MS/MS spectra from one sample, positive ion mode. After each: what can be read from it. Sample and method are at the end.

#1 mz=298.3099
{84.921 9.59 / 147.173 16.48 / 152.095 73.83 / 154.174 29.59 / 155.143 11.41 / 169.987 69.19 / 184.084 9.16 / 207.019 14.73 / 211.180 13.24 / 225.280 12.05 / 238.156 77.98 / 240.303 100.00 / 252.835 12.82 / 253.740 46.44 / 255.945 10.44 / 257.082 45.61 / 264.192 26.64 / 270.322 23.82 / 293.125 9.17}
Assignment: Ion formula C19H40NO+; adduct and structure open. Some main peaks are unassigned, so the spectrum may be mixed. RT = 2.1 min

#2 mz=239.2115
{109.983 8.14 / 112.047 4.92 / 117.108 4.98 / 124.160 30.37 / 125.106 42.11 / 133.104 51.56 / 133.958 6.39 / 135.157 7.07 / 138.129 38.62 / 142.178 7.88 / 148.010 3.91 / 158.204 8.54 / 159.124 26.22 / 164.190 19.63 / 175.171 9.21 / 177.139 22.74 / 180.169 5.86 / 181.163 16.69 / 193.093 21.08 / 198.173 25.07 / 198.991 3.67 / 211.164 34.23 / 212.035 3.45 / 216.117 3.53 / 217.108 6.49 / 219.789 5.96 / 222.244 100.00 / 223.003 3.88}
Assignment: Ion formula C14H27N2O+; adduct and structure open. This scan alone may not settle the call. Some main peaks are unassigned, so the spectrum may be mixed. RT = 2.6 min

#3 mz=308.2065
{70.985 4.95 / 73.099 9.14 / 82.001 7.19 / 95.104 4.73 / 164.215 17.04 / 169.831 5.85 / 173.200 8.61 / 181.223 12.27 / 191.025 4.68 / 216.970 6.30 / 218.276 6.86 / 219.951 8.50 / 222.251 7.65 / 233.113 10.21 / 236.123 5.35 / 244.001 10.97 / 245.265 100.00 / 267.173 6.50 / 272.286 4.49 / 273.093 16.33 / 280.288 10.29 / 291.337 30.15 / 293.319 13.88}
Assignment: Tentative composition C14H30NO6+. This ion alone may not settle the call. RT = 4.5 min

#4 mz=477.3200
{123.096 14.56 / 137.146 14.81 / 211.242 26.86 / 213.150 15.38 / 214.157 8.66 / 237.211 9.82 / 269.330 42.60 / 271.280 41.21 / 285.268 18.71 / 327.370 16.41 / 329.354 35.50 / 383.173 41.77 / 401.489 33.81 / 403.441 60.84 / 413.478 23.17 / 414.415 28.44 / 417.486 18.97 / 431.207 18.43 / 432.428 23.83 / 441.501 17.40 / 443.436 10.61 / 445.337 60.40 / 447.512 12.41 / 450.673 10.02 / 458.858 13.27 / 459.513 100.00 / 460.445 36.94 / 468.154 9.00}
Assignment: Tentative composition C28H45O6+. This scan alone may not settle the call. Some main peaks are unassigned, so the spectrum may be mixed. RT = 5.3 min

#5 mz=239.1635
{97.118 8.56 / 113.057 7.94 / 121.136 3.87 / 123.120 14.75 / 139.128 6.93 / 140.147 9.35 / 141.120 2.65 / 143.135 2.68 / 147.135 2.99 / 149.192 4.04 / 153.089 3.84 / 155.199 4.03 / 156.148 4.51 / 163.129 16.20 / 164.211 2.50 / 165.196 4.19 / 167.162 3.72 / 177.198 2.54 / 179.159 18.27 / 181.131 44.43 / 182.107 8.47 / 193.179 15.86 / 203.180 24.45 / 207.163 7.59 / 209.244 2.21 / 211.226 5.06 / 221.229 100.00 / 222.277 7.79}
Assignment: Ion formula C14H23O3+; adduct and structure open. This scan alone may not settle the call. Some main peaks are unassigned, so the spectrum may be mixed. RT = 5.4 min

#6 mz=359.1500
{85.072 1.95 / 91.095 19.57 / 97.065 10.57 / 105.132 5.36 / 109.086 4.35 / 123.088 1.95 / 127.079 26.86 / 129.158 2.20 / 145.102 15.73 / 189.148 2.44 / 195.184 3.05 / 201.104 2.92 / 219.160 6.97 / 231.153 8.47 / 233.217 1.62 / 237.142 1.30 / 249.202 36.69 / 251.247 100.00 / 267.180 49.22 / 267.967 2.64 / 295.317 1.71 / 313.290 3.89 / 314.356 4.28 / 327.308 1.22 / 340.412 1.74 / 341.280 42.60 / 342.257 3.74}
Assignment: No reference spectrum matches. No confident formula. Small ions: 145.102 C11H13+, 97.065 C6H9O+. RT = 5.6 min

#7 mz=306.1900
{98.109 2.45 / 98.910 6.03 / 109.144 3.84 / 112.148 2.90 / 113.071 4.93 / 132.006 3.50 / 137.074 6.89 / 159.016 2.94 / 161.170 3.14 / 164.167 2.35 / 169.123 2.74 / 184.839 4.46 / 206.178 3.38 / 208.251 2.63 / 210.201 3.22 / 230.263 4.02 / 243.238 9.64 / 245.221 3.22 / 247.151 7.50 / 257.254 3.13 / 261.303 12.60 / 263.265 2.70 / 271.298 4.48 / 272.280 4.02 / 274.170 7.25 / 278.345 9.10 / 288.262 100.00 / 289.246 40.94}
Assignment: Tentative composition C14H28NO6+. This ion alone may not settle the call. Some main peaks are unassigned, so the spectrum may be mixed. RT = 5.6 min

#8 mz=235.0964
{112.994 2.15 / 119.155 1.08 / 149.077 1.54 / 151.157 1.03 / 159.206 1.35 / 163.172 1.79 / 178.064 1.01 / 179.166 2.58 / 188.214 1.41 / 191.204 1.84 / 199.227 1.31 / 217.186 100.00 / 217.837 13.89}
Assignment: Ion formula C13H15O4+; adduct and structure open. This scan alone may not settle the call. Some main peaks are unassigned, so the spectrum may be mixed. RT = 5.9 min

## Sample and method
Organism: Homo sapiens
Instrument: LTQ Orbitrap Velos
Treatment: icMERS-CoV infection
Time: 0 h
Method: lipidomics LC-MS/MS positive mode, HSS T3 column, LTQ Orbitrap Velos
Material: primary human airway epithelial cells
Title: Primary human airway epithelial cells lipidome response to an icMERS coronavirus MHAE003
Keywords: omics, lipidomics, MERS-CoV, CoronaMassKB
